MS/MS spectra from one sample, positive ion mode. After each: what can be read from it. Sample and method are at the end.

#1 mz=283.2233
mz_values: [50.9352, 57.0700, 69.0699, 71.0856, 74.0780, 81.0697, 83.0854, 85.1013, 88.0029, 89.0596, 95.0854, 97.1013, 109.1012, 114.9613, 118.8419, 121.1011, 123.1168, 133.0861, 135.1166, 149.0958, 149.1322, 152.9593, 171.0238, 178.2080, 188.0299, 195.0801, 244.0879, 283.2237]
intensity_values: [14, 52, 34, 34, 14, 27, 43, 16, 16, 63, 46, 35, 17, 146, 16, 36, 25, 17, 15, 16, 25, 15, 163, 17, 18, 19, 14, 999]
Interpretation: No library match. Formula: undetermined. By mass alone: 133.0861 C6H13O3+, 89.0596 C4H9O2+, 85.1013 C6H13+, 83.0854 C6H11+, 81.0697 C6H9+, 71.0856 C5H11+, 69.0699 C5H9+, 57.0700 C4H9+. Elutes at 1221 s.

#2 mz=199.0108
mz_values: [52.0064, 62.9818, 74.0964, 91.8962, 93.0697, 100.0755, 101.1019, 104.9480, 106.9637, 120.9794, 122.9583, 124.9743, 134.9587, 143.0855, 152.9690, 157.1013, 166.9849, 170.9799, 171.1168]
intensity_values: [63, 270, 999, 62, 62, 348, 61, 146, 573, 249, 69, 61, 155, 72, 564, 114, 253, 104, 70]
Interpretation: Likely inorganic or metal-containing ion. (p = 0.80). Elutes at 1222 s.

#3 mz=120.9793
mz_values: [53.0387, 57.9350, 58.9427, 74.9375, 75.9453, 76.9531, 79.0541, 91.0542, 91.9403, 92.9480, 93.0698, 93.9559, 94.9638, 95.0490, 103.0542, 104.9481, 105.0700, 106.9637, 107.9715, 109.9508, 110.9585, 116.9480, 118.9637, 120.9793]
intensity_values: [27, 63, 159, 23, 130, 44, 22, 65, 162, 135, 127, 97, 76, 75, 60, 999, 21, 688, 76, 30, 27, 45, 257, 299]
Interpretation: Likely inorganic or metal-containing ion. (p = 0.80). Elutes at 1223 s.

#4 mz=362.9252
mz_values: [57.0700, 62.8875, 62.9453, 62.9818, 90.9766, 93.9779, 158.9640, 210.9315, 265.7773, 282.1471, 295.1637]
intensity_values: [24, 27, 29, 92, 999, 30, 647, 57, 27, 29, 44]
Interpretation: Probably not a sample metabolite as such: salt cluster ion, C5H5O10Na6+. (p = 0.94). Elutes at 1223 s.

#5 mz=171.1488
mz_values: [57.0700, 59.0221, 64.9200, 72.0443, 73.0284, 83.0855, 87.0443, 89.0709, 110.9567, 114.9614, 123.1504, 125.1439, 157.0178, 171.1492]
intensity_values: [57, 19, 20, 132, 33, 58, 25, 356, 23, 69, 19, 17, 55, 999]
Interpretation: [M+H]+ of C9H18N2O; best candidate, uncertain: 3-Cyclohexyl-1,1-dimethylurea, CN(C)C(=O)NC1CCCCC1. A better scan would help confirm this. (p = 0.62). Elutes at 1223 s.
Candidates for C9H18N2O [M+H]+, with the chance of each: 3-Cyclohexyl-1,1-dimethylurea, CN(C)C(=O)NC1CCCCC1 (62%); not listed (38%)
Peak assignments: 171.1492 = C9H19N2O+ (precursor); 89.0709 = C3H9N2O+ (loss of C6H10); 83.0855 = C6H11+ (loss of C3H8N2O); 72.0443 = C3H6NO+ (loss of C6H13N); 57.0700 = C4H9+

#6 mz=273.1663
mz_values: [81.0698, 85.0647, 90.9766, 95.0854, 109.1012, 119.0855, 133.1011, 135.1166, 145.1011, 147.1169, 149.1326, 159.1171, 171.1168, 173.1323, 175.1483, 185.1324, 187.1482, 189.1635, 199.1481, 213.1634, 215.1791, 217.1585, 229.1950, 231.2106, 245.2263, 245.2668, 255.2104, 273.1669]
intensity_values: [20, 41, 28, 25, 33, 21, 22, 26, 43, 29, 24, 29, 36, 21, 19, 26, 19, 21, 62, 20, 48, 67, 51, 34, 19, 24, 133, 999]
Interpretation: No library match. Formula: undetermined. By mass alone: 173.1323 C13H17+, 171.1168 C13H15+, 159.1171 C12H15+, 149.1326 C11H17+, 147.1169 C11H15+, 145.1011 C11H13+, 135.1166 C10H15+, 133.1011 C10H13+, 119.0855 C9H11+, 109.1012 C8H13+, 95.0854 C7H11+, 81.0698 C6H9+. Elutes at 1226 s.

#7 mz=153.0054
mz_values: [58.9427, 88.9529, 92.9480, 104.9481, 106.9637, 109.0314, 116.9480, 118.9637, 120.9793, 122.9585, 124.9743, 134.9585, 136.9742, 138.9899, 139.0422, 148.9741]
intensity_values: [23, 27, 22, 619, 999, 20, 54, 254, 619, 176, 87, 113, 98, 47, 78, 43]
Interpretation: Likely inorganic or metal-containing ion. (p = 0.80). Elutes at 1229 s.

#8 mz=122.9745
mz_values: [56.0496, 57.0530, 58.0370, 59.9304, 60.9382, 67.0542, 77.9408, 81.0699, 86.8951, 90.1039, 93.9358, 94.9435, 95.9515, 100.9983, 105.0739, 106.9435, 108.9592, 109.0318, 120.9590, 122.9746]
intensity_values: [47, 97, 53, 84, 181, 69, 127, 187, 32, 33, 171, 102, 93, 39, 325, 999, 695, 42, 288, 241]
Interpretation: Likely inorganic or metal-containing ion. (p = 0.80). Elutes at 1230 s.

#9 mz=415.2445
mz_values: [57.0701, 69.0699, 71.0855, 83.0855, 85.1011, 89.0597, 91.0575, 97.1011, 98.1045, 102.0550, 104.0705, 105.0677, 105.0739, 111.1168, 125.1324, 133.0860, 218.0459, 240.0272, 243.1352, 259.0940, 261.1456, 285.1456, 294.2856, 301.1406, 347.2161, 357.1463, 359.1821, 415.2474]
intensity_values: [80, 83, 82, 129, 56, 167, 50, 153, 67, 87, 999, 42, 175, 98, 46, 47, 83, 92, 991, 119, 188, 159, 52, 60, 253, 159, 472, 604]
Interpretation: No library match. Formula: undetermined. Neutral losses: C4H8 to 359.1821. By mass alone: 111.1168 C8H15+, 104.0705 C4H10NO2+, 102.0550 C4H8NO2+, 97.1011 C7H13+, 89.0597 C4H9O2+, 85.1011 C6H13+, 83.0855 C6H11+, 71.0855 C5H11+, 69.0699 C5H9+, 57.0701 C4H9+. Elutes at 1231 s.

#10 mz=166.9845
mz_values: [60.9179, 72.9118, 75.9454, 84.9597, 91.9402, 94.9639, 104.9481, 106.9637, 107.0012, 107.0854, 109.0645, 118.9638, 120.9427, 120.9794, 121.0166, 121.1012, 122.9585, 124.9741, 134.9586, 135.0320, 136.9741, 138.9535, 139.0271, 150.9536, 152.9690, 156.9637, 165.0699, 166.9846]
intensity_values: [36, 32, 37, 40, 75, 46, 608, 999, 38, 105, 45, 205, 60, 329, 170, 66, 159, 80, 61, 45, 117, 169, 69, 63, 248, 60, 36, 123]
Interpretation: Likely inorganic or metal-containing ion. (p = 0.80). Elutes at 1231 s.

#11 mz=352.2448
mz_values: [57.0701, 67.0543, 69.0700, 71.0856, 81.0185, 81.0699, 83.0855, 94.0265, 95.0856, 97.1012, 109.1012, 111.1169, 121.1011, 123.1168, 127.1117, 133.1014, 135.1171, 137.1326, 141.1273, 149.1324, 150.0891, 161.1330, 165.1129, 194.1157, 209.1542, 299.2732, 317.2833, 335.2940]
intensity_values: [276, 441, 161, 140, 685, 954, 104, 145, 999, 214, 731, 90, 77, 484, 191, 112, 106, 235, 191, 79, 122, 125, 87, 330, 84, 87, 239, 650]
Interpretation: Tentative composition C18H35NNaO4+. A better scan would help confirm this. (p = 0.73). Elutes at 1233 s.
Candidates for C18H35NO4 [M+Na]+, with the chance of each: CCCCCCCCC1OOC(CCCCCCCC(N)=O)O1 (in silico) (12%); not listed (88%)
Peak assignments: 209.1542 = C13H21O2+; 194.1157 = C9H17NNaO2+; 165.1129 = C7H17O4+; 161.1330 = C12H17+; 150.0891 = C7H13NNaO+; 149.1324 = C11H17+; 141.1273 = C9H17O+; 137.1326 = C10H17+; 135.1171 = C10H15+; 133.1014 = C10H13+; 127.1117 = C8H15O+; 123.1168 = C9H15+; 121.1011 = C9H13+; 111.1169 = C8H15+; 109.1012 = C8H13+; 97.1012 = C7H13+; 95.0856 = C7H11+; 94.0265 = C3H5NNaO+; 83.0855 = C6H11+; 81.0699 = C6H9+; 81.0185 = CH5O4+; 71.0856 = C5H11+; 69.0700 = C5H9+; 67.0543 = C5H7+; 57.0701 = C4H9+

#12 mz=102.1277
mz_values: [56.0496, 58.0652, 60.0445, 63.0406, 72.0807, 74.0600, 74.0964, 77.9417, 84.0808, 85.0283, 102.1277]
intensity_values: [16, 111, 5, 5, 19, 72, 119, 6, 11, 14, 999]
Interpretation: [M+H]+ of C6H15N, probably Triethylamine, CCN(CC)CC. Likely class: Organonitrogen compounds. (p = 0.74). Elutes at 1233 s.
Candidates for C6H15N [M+H]+, with the chance of each: Triethylamine, CCN(CC)CC (74%); not listed (26%)
Peak assignments: 102.1277 = C6H16N+ (precursor); 74.0964 = C4H12N+ (loss of C2H4); 72.0807 = C4H10N+ (loss of C2H6); 58.0652 = C3H8N+ (loss of C3H8)

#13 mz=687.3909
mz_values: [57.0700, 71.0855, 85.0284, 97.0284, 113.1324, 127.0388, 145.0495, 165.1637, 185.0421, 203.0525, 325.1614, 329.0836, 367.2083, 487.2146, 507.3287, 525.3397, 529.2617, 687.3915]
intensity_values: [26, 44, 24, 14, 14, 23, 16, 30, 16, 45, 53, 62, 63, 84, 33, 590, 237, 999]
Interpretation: Ion C33H60NaO13+, likely [M+Na]+ of C33H60O13; structure open. (p = 0.83). Elutes at 1234 s.
Peak assignments: 687.3915 = C33H60NaO13+ (precursor); 529.2617 = C24H42NaO11+; 525.3397 = C27H50NaO8+; 507.3287 = C27H48NaO7+; 487.2146 = C21H36NaO11+; 367.2083 = C18H32NaO6+; 329.0836 = C12H18NaO9+; 325.1614 = C15H26NaO6+; 203.0525 = C6H12NaO6+; 165.1637 = C12H21+; 85.0284 = C4H5O2+; 71.0855 = C5H11+; 57.0700 = C4H9+

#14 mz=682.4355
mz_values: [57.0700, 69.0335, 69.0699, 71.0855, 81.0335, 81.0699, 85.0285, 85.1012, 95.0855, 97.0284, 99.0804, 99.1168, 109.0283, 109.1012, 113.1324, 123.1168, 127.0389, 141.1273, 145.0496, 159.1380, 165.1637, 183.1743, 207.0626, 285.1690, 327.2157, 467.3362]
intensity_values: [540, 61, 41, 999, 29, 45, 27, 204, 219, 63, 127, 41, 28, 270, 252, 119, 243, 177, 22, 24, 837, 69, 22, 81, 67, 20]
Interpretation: Tentative composition C33H64NO13+. (p = 0.54). Elutes at 1234 s.
Peak assignments: 327.2157 = C18H31O5+; 285.1690 = C15H25O5+; 183.1743 = C12H23O+; 165.1637 = C12H21+; 141.1273 = C9H17O+; 127.0389 = C6H7O3+; 123.1168 = C9H15+; 113.1324 = C8H17+; 109.1012 = C8H13+; 99.1168 = C7H15+; 99.0804 = C6H11O+; 97.0284 = C5H5O2+; 95.0855 = C7H11+; 85.1012 = C6H13+; 81.0699 = C6H9+; 71.0855 = C5H11+; 69.0699 = C5H9+; 69.0335 = C4H5O+; 57.0700 = C4H9+

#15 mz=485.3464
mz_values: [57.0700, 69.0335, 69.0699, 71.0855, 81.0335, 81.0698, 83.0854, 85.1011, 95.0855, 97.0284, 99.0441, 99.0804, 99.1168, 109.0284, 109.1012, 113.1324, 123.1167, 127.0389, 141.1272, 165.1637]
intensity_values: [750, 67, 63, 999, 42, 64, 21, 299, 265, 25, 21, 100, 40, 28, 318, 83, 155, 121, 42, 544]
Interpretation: Tentative composition C27H49O7+. Elutes at 1234 s.
Peak assignments: 165.1637 = C12H21+; 141.1272 = C9H17O+; 127.0389 = C6H7O3+; 123.1167 = C9H15+; 113.1324 = C8H17+; 109.1012 = C8H13+; 99.1168 = C7H15+; 99.0804 = C6H11O+; 95.0855 = C7H11+; 85.1011 = C6H13+; 81.0698 = C6H9+; 81.0335 = C5H5O+; 71.0855 = C5H11+; 69.0699 = C5H9+; 69.0335 = C4H5O+; 57.0700 = C4H9+

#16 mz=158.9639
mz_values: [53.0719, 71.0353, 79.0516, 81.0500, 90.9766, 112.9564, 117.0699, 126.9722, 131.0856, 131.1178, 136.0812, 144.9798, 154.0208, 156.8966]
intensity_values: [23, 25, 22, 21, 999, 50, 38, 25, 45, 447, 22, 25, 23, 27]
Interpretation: Likely inorganic or metal-containing ion. A better scan would help confirm this. (p = 0.78). Elutes at 1234 s.

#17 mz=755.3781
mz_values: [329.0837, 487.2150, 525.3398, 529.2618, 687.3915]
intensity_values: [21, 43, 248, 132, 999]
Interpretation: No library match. Ranked ion formulas (unconfirmed): C36H60NaO15+ 0.19. Elutes at 1234 s.

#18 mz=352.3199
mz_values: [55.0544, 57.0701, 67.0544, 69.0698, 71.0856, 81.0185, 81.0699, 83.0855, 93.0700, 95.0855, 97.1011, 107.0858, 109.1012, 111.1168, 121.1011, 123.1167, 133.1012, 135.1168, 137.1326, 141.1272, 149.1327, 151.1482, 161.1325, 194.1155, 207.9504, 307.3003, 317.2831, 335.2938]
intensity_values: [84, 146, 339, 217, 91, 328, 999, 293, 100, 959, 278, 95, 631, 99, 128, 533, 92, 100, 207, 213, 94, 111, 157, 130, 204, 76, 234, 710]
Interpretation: Tentatively the lipid FA 22:3 (C22H38O2, [M+NH4]+). (p = 0.53). Elutes at 1236 s.
Peak assignments: 335.2938 = C22H39O2+ (loss of NH3); 317.2831 = C22H37O+ (loss of H2O + NH3); 307.3003 = C21H39O+ (loss of CH3NO); 161.1325 = C12H17+; 151.1482 = C11H19+; 149.1327 = C11H17+; 141.1272 = C9H17O+; 137.1326 = C10H17+; 135.1168 = C10H15+; 133.1012 = C10H13+; 123.1167 = C9H15+; 121.1011 = C9H13+; 111.1168 = C8H15+; 109.1012 = C8H13+; 107.0858 = C8H11+; 97.1011 = C7H13+; 95.0855 = C7H11+; 93.0700 = C7H9+; 83.0855 = C6H11+; 81.0699 = C6H9+; 71.0856 = C5H11+; 69.0698 = C5H9+; 67.0544 = C5H7+; 57.0701 = C4H9+; 55.0544 = C4H7+

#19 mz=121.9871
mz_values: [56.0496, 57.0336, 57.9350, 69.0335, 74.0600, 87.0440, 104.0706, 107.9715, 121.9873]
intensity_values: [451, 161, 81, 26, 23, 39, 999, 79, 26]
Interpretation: Likely inorganic or metal-containing ion. A better scan would help confirm this. (p = 0.78). Elutes at 1236 s.

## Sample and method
Instrument: Q Exactive HF
Study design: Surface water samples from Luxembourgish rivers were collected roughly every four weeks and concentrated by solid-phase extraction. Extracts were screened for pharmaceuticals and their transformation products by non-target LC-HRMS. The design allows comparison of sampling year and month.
Material: river surface water
Extract: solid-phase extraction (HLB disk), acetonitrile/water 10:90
Method: LC-HRMS Q Exactive HF, positive mode
Setting: river, Luxembourg monitoring
Project: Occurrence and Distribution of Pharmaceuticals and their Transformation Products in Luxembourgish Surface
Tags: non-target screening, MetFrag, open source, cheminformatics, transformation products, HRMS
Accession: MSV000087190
